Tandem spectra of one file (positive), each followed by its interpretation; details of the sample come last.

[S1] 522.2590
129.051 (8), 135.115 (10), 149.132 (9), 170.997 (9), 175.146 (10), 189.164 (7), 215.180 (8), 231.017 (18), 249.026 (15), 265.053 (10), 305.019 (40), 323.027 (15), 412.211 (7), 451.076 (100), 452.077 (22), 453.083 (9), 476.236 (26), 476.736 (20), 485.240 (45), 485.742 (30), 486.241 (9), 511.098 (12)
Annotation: Fragments with one fitting formula: 149.132 C11H17+. No confident formula. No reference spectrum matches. Eluted at 5.3 min.

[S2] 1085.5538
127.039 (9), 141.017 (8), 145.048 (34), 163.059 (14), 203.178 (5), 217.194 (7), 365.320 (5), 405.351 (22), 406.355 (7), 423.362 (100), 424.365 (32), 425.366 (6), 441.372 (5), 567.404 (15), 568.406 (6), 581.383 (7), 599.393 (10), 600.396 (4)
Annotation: Likely CC1=C(O)C(=O)CC(OC2CC(C)(C)CC3C4=CCC5C6(C)CCC(OC7OC(C(=O)O)C(O)C(O)C7OC7OC(CO)C(O)C(O)C7OC7OC(CO)C(O)C(O)C7O)C(C)(CO)C6CCC5(C)C4(C)CCC23C)O1 or a close isomer (C54H84O22, [M+H]+). Likely class: Prenol lipids. Eluted at 5.5 min.
Candidates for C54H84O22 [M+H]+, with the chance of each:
  CC1=C(O)C(=O)CC(OC2CC(C)(C)CC3C4=CCC5C6(C)CCC(OC7OC(C(=O)O)C(O)C(O)C7OC7OC(CO)C(O)C(O)C7OC7OC(CO)C(O)C(O)C7O)C(C)(CO)C6CCC5(C)C4(C)CCC23C)O1: 70%
  CC1=C(O)C(=O)CC(OC23CCC(C)(C)CC2C2=CCC4C5(C)CCC(OC6OC(C(=O)O)C(O)C(O)C6OC6OC(CO)C(O)C(O)C6OC6OC(CO)C(O)C(O)C6O)C(C)(CO)C5CCC4(C)C2(C)CC3C)O1: 7%
  none of these: 23%
Peaks:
  441.372: C30H49O2+
  423.362: C30H47O+
  405.351: C30H45+
  365.320: C27H41+
  217.194: C16H25+
  203.178: C15H23+
  163.059: C6H11O5+
  145.048: C6H9O4+
  141.017: C6H5O4+
  127.039: C6H7O3+

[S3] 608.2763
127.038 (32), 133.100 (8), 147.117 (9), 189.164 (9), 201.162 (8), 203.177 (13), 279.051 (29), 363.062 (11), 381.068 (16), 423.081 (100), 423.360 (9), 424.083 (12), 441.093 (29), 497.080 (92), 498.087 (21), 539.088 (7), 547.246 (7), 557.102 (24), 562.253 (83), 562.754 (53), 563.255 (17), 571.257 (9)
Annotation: Fragments with one fitting formula: 147.117 C11H15+, 133.100 C10H13+. No confident formula. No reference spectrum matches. Eluted at 5.5 min.

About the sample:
Source: Mus musculus
Acquired on: maXis
Study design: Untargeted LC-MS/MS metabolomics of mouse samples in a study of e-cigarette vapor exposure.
Sample: method: C18 reversed-phase UHPLC, positive mode, maXis Impact; extract: methanol
Dataset: SEED - - E-cig
MassIVE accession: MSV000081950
